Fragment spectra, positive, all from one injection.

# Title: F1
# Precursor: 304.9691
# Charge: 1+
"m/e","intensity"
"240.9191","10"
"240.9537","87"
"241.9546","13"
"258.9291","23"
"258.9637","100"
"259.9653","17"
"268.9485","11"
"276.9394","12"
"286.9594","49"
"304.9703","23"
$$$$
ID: Reads as inorganic or metal-containing ion. (p = 0.80). RT 68 s.

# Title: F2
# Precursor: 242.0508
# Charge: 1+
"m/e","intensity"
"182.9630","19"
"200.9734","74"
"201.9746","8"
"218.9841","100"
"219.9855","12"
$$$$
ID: Reads as inorganic or metal-containing ion. (p = 0.80). RT 69 s.

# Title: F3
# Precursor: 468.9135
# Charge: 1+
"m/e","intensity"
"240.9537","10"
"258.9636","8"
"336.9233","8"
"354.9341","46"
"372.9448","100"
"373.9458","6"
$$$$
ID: Reads as inorganic or metal-containing ion. (p = 0.80). RT 69 s.

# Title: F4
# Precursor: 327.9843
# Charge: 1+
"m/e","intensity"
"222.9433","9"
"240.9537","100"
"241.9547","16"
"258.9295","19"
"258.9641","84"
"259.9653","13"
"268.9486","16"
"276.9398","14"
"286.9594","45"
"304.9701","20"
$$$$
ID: Formula: undetermined. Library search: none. RT 69 s.

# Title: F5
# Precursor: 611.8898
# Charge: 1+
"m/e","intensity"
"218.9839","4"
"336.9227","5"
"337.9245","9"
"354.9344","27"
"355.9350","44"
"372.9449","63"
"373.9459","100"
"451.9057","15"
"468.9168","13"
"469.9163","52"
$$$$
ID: Reads as inorganic or metal-containing ion. (p = 0.80). RT 69 s.

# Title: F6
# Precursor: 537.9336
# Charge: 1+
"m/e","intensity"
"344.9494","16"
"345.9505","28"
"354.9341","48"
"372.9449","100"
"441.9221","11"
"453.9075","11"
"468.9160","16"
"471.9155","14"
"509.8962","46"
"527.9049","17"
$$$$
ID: Reads as inorganic or metal-containing ion. (p = 0.80). RT 70 s.

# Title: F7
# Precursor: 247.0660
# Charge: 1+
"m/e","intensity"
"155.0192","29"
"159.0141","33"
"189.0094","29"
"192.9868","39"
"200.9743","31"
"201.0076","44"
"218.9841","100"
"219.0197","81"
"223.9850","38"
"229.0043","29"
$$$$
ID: Formula: undetermined. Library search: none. RT 70 s.

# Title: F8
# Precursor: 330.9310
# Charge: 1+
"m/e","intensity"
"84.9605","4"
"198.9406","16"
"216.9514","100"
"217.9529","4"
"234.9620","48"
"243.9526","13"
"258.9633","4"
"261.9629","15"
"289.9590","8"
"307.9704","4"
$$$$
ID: Reads as inorganic or metal-containing ion. (p = 0.80). RT 71 s.

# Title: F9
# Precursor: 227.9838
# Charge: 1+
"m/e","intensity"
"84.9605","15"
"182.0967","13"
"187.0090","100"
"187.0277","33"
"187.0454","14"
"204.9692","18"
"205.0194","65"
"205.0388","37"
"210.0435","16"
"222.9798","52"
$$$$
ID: Formula: undetermined. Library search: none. RT 71 s.

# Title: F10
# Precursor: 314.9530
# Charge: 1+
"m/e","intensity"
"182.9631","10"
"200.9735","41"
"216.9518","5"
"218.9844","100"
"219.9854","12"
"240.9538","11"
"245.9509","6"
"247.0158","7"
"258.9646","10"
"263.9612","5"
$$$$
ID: Reads as inorganic or metal-containing ion. (p = 0.80). RT 71 s.

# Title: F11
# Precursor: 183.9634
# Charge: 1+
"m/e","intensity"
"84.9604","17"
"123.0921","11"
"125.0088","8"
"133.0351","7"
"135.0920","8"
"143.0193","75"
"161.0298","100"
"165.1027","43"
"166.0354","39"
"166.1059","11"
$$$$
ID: Formula: undetermined. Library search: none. RT 71 s.

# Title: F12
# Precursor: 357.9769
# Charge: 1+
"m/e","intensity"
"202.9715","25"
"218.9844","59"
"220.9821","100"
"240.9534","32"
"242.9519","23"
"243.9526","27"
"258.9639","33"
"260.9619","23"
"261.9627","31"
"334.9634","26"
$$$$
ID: Reads as inorganic or metal-containing ion. (p = 0.80). RT 71 s.

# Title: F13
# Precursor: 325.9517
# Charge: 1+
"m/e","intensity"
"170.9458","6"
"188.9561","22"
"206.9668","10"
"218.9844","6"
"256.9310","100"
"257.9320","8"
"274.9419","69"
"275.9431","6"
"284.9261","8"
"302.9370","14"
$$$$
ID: Reads as inorganic or metal-containing ion. (p = 0.80). RT 72 s.

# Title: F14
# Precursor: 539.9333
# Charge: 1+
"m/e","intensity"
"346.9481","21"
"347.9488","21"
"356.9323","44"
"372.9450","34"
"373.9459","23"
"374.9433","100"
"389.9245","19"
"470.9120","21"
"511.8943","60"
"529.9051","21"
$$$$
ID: Reads as inorganic or metal-containing ion. (p = 0.80). RT 72 s.

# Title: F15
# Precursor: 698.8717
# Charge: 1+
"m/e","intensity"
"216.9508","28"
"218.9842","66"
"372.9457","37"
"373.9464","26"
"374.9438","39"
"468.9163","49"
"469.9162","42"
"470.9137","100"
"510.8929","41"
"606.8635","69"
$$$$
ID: Reads as inorganic or metal-containing ion. (p = 0.80). RT 72 s.

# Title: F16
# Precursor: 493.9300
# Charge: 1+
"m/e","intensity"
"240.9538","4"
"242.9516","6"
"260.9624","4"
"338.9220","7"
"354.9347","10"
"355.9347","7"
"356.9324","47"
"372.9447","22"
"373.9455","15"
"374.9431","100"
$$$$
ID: Reads as inorganic or metal-containing ion. (p = 0.80). RT 72 s.

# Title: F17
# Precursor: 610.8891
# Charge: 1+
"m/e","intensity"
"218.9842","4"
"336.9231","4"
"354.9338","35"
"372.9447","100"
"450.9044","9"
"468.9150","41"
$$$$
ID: Reads as inorganic or metal-containing ion. (p = 0.80). RT 73 s.

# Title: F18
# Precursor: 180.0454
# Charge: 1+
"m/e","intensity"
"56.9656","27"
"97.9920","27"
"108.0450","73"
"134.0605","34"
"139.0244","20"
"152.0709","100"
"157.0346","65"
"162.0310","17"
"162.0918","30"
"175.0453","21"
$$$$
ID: Formula: undetermined. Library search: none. RT 73 s.

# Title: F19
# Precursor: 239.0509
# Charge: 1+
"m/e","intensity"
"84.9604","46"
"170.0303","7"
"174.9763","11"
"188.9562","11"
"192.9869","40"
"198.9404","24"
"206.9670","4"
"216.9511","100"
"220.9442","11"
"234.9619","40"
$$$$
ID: Reads as inorganic or metal-containing ion. (p = 0.80). RT 73 s.

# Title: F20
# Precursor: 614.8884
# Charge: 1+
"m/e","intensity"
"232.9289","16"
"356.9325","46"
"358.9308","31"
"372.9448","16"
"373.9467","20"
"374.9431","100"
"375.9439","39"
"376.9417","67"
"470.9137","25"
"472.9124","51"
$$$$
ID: Reads as inorganic or metal-containing ion. (p = 0.80). RT 73 s.

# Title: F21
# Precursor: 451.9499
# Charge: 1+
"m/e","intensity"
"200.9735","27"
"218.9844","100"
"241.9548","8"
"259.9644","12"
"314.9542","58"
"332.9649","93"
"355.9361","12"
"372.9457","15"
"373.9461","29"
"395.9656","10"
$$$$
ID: Reads as inorganic or metal-containing ion. (p = 0.65). RT 74 s.

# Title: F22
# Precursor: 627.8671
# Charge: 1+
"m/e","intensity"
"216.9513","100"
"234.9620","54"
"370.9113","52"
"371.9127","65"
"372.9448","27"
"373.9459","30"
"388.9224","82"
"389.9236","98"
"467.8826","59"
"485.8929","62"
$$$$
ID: Reads as inorganic or metal-containing ion. (p = 0.80). RT 74 s.

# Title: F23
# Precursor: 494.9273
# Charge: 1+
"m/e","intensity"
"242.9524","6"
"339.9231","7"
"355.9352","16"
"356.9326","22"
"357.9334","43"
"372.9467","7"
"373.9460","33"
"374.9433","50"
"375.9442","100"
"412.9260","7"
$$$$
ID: Reads as inorganic or metal-containing ion. (p = 0.65). RT 74 s.

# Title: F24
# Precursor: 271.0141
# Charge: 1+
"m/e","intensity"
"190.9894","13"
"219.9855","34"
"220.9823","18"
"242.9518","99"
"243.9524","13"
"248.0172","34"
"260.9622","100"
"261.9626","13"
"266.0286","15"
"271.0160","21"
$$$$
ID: Reads as inorganic or metal-containing ion. (p = 0.65). RT 76 s.

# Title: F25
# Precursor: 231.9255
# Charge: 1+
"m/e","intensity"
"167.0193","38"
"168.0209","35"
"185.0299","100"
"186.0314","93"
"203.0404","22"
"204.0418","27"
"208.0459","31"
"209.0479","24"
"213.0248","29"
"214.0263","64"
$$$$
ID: Formula: undetermined. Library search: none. RT 77 s.

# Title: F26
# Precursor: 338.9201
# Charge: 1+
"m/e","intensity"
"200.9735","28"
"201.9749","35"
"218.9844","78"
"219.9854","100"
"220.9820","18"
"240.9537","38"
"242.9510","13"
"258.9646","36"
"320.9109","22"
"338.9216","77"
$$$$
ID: Reads as inorganic or metal-containing ion. (p = 0.80). RT 77 s.

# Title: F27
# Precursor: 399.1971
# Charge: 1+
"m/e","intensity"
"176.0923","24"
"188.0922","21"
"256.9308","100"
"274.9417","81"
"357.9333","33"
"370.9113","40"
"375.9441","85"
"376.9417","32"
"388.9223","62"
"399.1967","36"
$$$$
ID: Formula: undetermined. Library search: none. RT 77 s.

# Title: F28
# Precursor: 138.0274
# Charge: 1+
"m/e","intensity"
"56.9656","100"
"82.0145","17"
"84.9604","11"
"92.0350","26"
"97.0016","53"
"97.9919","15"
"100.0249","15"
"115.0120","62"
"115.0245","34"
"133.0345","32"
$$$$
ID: Formula: undetermined. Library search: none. RT 78 s.

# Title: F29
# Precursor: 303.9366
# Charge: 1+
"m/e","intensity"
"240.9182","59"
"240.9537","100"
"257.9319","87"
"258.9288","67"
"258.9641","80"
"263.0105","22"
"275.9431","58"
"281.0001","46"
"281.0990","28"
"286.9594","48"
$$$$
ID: Reads as inorganic or metal-containing ion. (p = 0.65). RT 78 s.

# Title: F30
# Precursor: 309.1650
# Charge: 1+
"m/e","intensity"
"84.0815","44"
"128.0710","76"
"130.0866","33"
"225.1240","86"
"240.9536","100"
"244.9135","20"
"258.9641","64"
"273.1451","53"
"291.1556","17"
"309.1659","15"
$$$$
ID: Ion formula C12H25N2O7+; adduct and structure open. (p = 1.00). RT 78 s.
Peak assignments: 84.0815: C5H10N+; 128.0710: C6H10NO2+; 130.0866: C6H12NO2+; 225.1240: C11H17N2O3+ loss of CH8O4; 273.1451: C12H21N2O5+ loss of 2 H2O; 291.1556: C12H23N2O6+ loss of H2O; 309.1659: C12H25N2O7+ (precursor)

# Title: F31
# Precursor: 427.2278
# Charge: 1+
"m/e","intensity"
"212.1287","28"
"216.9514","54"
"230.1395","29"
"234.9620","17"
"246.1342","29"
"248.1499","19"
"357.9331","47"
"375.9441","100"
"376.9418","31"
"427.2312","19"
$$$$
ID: Formula: undetermined. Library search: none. RT 78 s.

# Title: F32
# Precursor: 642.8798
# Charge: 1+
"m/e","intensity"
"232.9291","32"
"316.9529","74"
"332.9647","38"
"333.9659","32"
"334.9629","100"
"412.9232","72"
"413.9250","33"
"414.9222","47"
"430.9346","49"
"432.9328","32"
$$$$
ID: Reads as inorganic or metal-containing ion. (p = 0.65). RT 78 s.

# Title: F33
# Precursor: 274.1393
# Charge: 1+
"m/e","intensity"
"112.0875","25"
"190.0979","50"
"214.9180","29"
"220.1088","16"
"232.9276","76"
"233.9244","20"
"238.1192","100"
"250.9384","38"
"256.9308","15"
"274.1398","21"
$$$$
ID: C11H20N3O5+; most likely C11H19N3O5 as [M+H]+. No structure assigned. This scan alone may not settle the call. (p = 0.91). RT 78 s.
Peak assignments: 112.0875: C5H10N3+; 190.0979: C10H12N3O+ loss of CH8O4; 220.1088: C11H14N3O2+ loss of 3 H2O; 238.1192: C11H16N3O3+ loss of 2 H2O; 274.1398: C11H20N3O5+ (precursor)
Structure candidates for C11H19N3O5 [M+H]+, most likely first: O=CC(NCCc1c[nH]cn1)C(O)C(O)C(O)CO (in silico), p=0.07; O=C(CNCCc1cnc[nH]1)C(O)C(O)C(O)CO (in silico), p=0.05; other, p=0.88

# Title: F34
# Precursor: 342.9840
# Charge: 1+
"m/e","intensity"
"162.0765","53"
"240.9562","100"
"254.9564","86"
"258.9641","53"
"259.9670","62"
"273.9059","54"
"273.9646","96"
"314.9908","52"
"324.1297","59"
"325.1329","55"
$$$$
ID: Reads as inorganic or metal-containing ion. (p = 0.80). RT 78 s.

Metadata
Source given for the study: cereal vinegar sediment (food)
Mass spectrometer: Q Exactive HF-X
Study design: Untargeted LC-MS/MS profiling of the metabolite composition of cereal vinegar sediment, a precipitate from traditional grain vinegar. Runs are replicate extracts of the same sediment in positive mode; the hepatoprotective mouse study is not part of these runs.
Run details: method: positive mode, HSS T3, Q Exactive HF-X; material: cereal vinegar sediment; extract: 80% methanol
Title: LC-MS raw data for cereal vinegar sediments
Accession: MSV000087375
